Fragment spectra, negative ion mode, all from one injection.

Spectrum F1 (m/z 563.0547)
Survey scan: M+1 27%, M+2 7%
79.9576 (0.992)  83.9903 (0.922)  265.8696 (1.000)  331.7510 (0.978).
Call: Reads as inorganic or metal-containing ion. Observed at 4.8 min. Energy setting: 53.

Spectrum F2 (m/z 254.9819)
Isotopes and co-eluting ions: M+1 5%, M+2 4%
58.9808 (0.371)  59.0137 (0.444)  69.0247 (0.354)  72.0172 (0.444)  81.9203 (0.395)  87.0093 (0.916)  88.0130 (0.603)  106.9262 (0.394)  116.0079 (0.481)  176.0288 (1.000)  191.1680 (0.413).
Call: Tentative composition C6H7O9S-. Some main peaks are unassigned, so the spectrum may be mixed. Observed at 4.9 min. Energy setting: 53.

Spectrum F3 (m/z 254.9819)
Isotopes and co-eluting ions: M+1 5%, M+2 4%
71.0137 (0.312)(C3H3O2-)  80.8959 (0.222)  87.0093 (1.000)(C3H3O3-)  89.0900 (0.222)  115.0052 (0.431)  155.1011 (0.212)  175.0262 (0.456)(C6H7O6- (loss of SO3))  193.8748 (0.272).
Call: Likely formula C6H8O9S ([M-H]-, ion C6H7O9S-). This scan alone may not settle the call. Observed at 4.9 min. Energy setting: 53.
Structure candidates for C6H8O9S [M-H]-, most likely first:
0.25 ascorbic acid 2-sulfate, O=C1OC(C(O)CO)C(O)=C1OS(=O)(=O)O
0.16 Ascorbic acid 3-sulfate, O=C1OC(C(O)CO)C(OS(=O)(=O)O)=C1O
0.59 something else

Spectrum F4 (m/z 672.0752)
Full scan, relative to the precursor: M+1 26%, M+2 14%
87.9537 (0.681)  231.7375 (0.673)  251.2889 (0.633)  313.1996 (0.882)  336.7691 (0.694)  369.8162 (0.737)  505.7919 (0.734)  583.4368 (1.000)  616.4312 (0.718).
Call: Reads as inorganic or metal-containing ion. This scan alone may not settle the call. Observed at 4.9 min. Energy setting: 53.

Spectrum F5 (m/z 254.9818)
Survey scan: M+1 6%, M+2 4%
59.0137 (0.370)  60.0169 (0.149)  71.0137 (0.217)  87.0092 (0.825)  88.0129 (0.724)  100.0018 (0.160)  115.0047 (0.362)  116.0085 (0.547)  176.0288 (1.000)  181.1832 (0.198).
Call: Tentative composition C6H7O9S-. Some main peaks are unassigned, so the spectrum may be mixed. Observed at 5.2 min. Energy setting: 53.

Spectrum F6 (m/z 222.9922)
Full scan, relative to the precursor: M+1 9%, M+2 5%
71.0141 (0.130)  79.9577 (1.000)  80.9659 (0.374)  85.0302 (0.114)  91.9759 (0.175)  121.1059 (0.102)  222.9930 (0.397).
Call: Reads as inorganic or metal-containing ion. Observed at 5.3 min. Energy setting: 53.

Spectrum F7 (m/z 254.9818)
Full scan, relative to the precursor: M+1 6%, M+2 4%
53.9710 (0.335)  54.0287 (0.276)  59.0137 (0.447)(C2H3O2-)  87.0094 (1.000)(C3H3O3-)  175.0261 (0.640)(C6H7O6- (loss of SO3))  249.1177 (0.395).
Call: Likely formula C6H8O9S ([M-H]-, ion C6H7O9S-). This scan alone may not settle the call. Observed at 5.3 min. Energy setting: 53.
Structure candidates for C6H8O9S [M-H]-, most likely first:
0.38 ascorbic acid 2-sulfate, O=C1OC(C(O)CO)C(O)=C1OS(=O)(=O)O
0.18 Ascorbic acid 3-sulfate, O=C1OC(C(O)CO)C(OS(=O)(=O)O)=C1O
0.44 something else

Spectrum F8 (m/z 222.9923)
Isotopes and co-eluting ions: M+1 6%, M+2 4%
77.0440 (0.131)  79.9576 (1.000)  80.9571 (0.163)  80.9657 (0.340)(HO3S-).
Call: Tentative composition C6H7O7S-. This scan alone may not settle the call. Observed at 5.5 min. Energy setting: 53.

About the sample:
Organism or sample type: Rattus norvegicus
Acquired on: Thermo Q Exactive Orbitrap
Preparation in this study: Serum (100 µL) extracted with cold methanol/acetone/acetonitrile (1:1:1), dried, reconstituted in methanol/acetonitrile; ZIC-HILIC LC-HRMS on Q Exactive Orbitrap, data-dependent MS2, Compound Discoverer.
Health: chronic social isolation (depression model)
Treatment: vehicle (saline)
Material: serum
Time: 3 weeks treatment
Sample: group: Chronic social isolation
Title: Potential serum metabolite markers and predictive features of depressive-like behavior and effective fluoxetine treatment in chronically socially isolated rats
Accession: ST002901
